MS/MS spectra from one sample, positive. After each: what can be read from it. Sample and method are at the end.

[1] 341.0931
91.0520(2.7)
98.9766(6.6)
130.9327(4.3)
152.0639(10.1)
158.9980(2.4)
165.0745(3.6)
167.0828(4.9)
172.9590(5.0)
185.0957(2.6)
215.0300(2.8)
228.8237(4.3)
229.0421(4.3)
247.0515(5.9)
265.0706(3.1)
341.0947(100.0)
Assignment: Likely formula C19H17O4P ([M+H]+, ion C19H18O4P+). Observed at 5.1 min.

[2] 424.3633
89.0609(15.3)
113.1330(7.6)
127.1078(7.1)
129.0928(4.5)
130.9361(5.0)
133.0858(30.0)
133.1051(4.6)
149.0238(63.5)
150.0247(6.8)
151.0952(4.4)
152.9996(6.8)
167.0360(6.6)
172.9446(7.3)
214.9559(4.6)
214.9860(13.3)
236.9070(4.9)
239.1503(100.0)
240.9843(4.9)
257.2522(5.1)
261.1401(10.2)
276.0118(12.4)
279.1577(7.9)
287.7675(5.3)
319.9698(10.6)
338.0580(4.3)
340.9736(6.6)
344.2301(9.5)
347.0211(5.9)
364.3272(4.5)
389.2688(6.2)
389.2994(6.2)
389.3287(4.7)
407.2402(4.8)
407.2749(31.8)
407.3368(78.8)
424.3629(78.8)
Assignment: Likely Laureth-5, CCCCCCCCCCCCOCCOCCOCCOCCOCCO or a close isomer (C22H46O6, [M+NH4]+). Confidence 0.88. Observed at 2.9 min.
Possible structures for C22H46O6 [M+NH4]+ (probability): 32% Laureth-5, CCCCCCCCCCCCOCCOCCOCCOCCOCCO; 5% CCCCCCC(C)CCCCOCCOCCOCCOCCOCCO; 4% CCCCCCCCCC(C)COCCOCCOCCOCCOCCO; 4% CCCCCCCCCCC(C)OCCOCCOCCOCCOCCO; 55% none of these
Annotated peaks: m/z 113.1330 C8H17+; m/z 239.1503 C10H23O6+; m/z 389.3287 C22H45O5+ loss of H2O + NH3; m/z 407.3368 C22H47O6+ loss of NH3; m/z 424.3629 C22H50NO6+ precursor

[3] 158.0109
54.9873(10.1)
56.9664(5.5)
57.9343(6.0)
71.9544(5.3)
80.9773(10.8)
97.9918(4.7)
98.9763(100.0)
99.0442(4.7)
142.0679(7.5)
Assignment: Likely inorganic or metal-containing ion. Confidence 0.80. Observed at 2.8 min.

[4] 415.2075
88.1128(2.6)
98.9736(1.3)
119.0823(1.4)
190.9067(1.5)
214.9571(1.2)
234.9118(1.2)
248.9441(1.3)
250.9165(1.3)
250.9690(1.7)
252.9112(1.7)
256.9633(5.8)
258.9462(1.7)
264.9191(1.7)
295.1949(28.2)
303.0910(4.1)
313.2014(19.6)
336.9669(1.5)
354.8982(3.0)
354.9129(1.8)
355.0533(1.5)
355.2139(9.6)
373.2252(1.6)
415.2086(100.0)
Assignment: Tentative composition C22H32NaO6+. Another ion of the same compound would help confirm this. Observed at 2.3 min.

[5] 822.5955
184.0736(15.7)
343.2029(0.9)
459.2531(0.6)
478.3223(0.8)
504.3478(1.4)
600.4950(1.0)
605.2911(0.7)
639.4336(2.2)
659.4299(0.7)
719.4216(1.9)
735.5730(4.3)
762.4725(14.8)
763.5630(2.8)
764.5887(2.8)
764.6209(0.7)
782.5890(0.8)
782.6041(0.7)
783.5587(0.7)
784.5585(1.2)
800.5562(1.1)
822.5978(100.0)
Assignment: Tentative composition C47H85NO8P+. Confidence 0.86. Observed at 6.7 min.
Annotated peaks: m/z 184.0736 C5H15NO4P+; m/z 343.2029 C18H32O4P+; m/z 459.2531 C23H40O7P+; m/z 504.3478 C26H51NO6P+; m/z 763.5630 C45H80O7P+ loss of C2H5NO; m/z 822.5978 C47H85NO8P+ precursor

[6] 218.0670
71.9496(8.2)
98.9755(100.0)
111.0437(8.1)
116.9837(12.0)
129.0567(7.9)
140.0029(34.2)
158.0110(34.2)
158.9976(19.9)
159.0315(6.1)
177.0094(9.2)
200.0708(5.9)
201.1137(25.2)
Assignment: Reads as calcium adduct ion (CaC7H16NO4+). Confidence 0.62. Observed at 3.2 min.

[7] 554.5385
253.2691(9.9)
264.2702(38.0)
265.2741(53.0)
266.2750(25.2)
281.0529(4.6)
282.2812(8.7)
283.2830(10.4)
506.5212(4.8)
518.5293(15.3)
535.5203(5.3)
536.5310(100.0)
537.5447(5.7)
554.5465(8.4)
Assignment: Tentative composition C35H70NO3+. The selected precursor is its M+2 isotope peak. Observed at 7.2 min.

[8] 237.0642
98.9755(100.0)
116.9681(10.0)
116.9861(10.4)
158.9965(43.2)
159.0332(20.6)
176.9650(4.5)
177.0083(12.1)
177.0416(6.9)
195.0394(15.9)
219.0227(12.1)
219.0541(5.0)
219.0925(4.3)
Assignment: Ranked ion formulas (unconfirmed): C6H13N4O4S+, score 0.73. If right, neutral C6H12N4O4S, [M+H]+. Assuming C6H13N4O4S+: peaks explained: 219.0541 C6H11N4O3S+, 159.0332 C4H7N4OS+, 98.9755 H3O4S+. Observed at 3.1 min.

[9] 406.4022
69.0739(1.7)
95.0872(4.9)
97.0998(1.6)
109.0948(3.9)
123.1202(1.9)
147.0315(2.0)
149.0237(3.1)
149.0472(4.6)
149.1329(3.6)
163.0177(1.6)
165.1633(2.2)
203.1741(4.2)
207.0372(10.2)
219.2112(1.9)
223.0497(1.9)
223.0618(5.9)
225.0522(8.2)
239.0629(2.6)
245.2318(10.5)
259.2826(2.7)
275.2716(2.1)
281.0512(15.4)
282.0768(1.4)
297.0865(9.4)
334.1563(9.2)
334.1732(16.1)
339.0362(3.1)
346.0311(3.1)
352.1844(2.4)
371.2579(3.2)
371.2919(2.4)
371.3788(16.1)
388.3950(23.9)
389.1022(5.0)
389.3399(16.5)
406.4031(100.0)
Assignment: Losses from the precursor: H2O to 388.3950. Fragments with one fitting formula: 149.1329 C11H17+. Observed at 6.4 min.

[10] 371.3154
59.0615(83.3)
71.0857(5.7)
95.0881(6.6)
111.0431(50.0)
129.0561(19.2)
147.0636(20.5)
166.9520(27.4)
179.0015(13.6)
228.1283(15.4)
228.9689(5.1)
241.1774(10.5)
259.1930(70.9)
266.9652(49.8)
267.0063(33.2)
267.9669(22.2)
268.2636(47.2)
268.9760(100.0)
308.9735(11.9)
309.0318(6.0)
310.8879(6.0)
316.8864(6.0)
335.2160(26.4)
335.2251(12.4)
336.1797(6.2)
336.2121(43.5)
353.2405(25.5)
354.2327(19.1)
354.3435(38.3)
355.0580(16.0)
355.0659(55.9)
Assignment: Fragments with one fitting formula: 71.0857 C5H11+, 59.0615 C2H7N2+. Observed at 5.2 min.

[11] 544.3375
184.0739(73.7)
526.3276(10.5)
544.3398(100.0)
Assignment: A weak lead: LPC 20:4, C28H50NO7P, [M+H]+. Confidence 0.52. Observed at 1.3 min.
Annotated peaks: m/z 184.0739 C5H15NO4P+; m/z 526.3276 C28H49NO6P+ loss of H2O; m/z 544.3398 C28H51NO7P+ precursor

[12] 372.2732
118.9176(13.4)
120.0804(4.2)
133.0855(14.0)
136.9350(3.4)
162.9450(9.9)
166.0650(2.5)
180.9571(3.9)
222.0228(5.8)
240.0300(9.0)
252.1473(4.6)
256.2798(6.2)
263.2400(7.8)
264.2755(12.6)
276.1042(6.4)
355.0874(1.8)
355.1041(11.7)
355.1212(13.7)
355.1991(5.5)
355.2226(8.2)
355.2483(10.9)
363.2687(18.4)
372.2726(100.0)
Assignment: Losses from the precursor: NH3 to 355.2483. Fragments with one fitting formula: 120.0804 C8H10N+. Commonly read as 120.0804 (phenylalanine immonium), though other structures fit. Observed at 6.1 min.

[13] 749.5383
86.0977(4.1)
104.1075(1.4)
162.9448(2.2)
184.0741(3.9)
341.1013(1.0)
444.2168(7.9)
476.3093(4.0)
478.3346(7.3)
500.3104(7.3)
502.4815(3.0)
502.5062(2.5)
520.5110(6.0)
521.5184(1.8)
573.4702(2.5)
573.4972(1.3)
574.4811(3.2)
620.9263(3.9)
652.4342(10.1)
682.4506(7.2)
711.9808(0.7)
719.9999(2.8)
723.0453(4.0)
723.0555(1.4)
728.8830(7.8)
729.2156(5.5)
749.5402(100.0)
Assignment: Fragments with one fitting formula: 104.1075 C5H14NO+, 86.0977 C5H12N+. Observed at 5.9 min.

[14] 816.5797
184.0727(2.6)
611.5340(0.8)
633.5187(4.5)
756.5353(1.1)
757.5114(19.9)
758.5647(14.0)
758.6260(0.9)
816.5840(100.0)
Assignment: Likely formula C46H84NO7P ([M+Na]+, ion C46H84NNaO7P+). Confidence 0.74. Observed at 6.7 min.
Annotated peaks: m/z 756.5353 C43H76NNaO6P+ loss of C3H8O; m/z 757.5114 C43H75NaO7P+ loss of C3H9N; m/z 816.5840 C46H84NNaO7P+ precursor

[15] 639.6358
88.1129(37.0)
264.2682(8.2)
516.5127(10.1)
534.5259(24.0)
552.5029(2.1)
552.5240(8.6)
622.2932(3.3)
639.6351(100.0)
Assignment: Fragments with one fitting formula: 88.1129 C5H14N+. Ranked ion formulas (unconfirmed): C40H83N2O3+, score 0.27. Observed at 7.2 min.

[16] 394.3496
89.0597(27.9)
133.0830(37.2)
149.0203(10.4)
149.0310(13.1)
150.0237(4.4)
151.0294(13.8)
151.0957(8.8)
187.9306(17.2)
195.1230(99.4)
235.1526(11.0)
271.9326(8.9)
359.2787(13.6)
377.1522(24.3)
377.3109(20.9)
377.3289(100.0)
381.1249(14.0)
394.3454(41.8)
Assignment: Tentative composition C21H48NO5+. The call may need more than this one scan. Confidence 0.57. Observed at 1.1 min.
Annotated peaks: m/z 151.0957 C6H15O4+; m/z 195.1230 C8H19O5+; m/z 377.3289 C21H45O5+ loss of NH3

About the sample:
Run type: pooled QC
Dataset: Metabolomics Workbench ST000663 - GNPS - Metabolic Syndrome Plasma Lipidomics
